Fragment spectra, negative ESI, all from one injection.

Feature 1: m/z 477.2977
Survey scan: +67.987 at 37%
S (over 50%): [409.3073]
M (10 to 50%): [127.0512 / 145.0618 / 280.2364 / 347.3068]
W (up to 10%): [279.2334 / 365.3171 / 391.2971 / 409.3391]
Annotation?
Ranked ion formulas (unconfirmed): C26H41N2O6-, score 0.56. The first would be C26H42N2O6 as [M-H]-. Assuming C26H41N2O6-: peaks explained: 391.2971 C23H39N2O3-, 347.3068 C22H39N2O-, 145.0618 C5H9N2O3-, 127.0512 C5H7N2O2-. RT 3.8 min. CE 30.

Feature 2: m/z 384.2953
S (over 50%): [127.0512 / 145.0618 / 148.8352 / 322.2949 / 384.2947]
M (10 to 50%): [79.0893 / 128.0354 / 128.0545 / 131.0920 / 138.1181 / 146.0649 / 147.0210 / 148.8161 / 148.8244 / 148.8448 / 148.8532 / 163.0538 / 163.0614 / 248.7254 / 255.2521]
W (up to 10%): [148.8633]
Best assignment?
Ion formula C21H39N2O4-; adduct and structure open. What was isolated is the M+1 isotope of that ion. RT 3.7 min. CE 30.

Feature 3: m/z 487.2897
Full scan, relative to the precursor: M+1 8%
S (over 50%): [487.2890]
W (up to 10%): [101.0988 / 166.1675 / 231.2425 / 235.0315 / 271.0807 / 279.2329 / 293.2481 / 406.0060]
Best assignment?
Ion formula probably C25H43O9-. A better scan would help confirm this. RT 3.8 min. CE 30.

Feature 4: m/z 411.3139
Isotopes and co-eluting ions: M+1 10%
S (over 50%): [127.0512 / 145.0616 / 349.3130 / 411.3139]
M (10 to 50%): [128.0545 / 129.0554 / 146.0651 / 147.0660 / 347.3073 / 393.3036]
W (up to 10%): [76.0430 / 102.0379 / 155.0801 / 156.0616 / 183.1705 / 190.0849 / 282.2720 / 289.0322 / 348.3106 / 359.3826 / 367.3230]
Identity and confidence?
Neutral losses: H2O to 393.3036, CO2 to 367.3230, C5H7NO3 to 282.2720. RT 3.7 min. CE 30.

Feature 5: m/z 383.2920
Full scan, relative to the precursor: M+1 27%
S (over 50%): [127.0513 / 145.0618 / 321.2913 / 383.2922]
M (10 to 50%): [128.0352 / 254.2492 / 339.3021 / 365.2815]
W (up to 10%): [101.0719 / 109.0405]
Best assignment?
[M-H]- of C21H40N2O4; probably Gln-C16:0, CCCCCCCCCCCCCCCC(=O)NC(CCC(N)=O)C(=O)O or a near isomer. Likely class: Carboxylic acids and derivatives. RT 3.7 min. CE 30.
Candidates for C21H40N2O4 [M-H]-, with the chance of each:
  0.86 Gln-C16:0, CCCCCCCCCCCCCCCC(=O)NC(CCC(N)=O)C(=O)O
  0.14 something else
Annotated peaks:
  101.0719 C4H9N2O-
  109.0405 C5H5N2O-
  127.0513 C5H7N2O2-
  128.0352 C5H6NO3-
  145.0618 C5H9N2O3-
  254.2492 C16H32NO-
  321.2913 C20H37N2O- loss of CH2O3
  339.3021 C20H39N2O2- loss of CO2
  365.2815 C21H37N2O3- loss of H2O
  383.2922 C21H39N2O4- (precursor)

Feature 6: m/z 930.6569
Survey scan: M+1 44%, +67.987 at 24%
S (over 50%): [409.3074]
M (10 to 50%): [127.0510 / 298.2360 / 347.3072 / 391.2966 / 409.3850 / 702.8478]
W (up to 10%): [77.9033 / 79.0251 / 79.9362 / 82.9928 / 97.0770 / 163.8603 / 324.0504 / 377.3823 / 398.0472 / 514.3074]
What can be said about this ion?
Unknown. RT 3.8 min. CE 30.

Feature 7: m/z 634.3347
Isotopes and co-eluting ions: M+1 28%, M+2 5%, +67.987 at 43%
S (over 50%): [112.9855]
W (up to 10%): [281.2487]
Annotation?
Ion formula probably C28H54NNaO11P-. This ion alone may not settle the call. RT 3.8 min. CE 30.
Annotated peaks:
  112.9855 C2H2NaO4-
  281.2487 C18H33O2-

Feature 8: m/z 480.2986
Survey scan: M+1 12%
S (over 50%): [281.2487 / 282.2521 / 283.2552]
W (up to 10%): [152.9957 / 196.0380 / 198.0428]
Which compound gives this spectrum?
Likely the lipid LPE 18:1 (C23H46NO7P, [M-H]-). What was isolated is the M+2 isotope of that ion. RT 3.7 min. CE 30.

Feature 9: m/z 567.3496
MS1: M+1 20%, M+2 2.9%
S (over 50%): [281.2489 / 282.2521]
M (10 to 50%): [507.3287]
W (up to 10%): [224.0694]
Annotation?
Ion formula C27H53NO9P-; adduct and structure open. What was isolated is the M+1 isotope of that ion. RT 3.7 min. CE 30.

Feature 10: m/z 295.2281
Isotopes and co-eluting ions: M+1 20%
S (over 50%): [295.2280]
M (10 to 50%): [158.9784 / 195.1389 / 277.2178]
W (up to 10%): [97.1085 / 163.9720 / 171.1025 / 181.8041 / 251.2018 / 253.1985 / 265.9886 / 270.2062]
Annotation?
Ion formula C18H31O3-; adduct and structure open. Likely class: Fatty Acyls. A better scan would help confirm this. RT 3.7 min. CE 30.
Annotated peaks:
  171.1025 C9H15O3-
  195.1389 C12H19O2-
  251.2018 C16H27O2- loss of C2H4O
  277.2178 C18H29O2- loss of H2O
  295.2280 C18H31O3- (precursor)

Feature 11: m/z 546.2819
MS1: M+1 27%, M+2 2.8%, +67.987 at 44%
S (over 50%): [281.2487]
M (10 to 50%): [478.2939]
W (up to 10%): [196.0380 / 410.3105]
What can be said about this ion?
Likely the lipid LPE 18:1 (C23H46NO7P, [M-H+HCOONa]-). This ion alone may not settle the call. RT 3.8 min. CE 30.
Annotated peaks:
  281.2487 C18H33O2-

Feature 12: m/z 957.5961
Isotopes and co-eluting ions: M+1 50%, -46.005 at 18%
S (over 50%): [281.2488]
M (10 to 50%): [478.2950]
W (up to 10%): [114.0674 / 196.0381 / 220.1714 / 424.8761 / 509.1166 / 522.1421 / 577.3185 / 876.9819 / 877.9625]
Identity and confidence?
Ion formula probably C46H91N2O14P2-. Likely class: Glycerophospholipids. RT 3.8 min. CE 30.
Annotated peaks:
  196.0381 C5H11NO5P-
  220.1714 C14H22NO-
  281.2488 C18H33O2-

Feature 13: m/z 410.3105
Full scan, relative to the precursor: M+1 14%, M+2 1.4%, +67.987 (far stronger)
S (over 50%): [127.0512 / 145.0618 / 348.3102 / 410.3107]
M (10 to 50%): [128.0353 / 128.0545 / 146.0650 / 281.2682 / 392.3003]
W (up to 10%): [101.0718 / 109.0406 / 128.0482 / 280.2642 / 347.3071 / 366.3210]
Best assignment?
Ion formula C23H41N2O4-; adduct and structure open. Likely class: Carboxylic acids and derivatives. What was isolated is the M+1 isotope of that ion. RT 3.7 min. CE 30.

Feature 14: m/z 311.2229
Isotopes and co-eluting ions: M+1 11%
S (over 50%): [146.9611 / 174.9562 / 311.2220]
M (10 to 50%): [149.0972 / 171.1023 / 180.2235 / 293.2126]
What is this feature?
Ion formula probably C18H31O4-. RT 3.7 min. CE 30.

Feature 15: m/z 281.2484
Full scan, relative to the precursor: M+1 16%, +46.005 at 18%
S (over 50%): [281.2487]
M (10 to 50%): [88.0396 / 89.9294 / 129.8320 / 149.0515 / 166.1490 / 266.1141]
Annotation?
Ion formula C18H33O2-; adduct and structure open. A better scan would help confirm this. Some main peaks are unassigned, so the spectrum may be mixed. RT 3.7 min. CE 30.

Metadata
Sample origin: Helicoverpa armigera
Instrument: Thermo Fusion Tribrid Orbitrap
Method: negative mode
Material: whole larvae
Medium: artificial diet
Time: mid response (12-24 h)
Treatment: artificial diet (control)
This injection: sample source: Mid
Study: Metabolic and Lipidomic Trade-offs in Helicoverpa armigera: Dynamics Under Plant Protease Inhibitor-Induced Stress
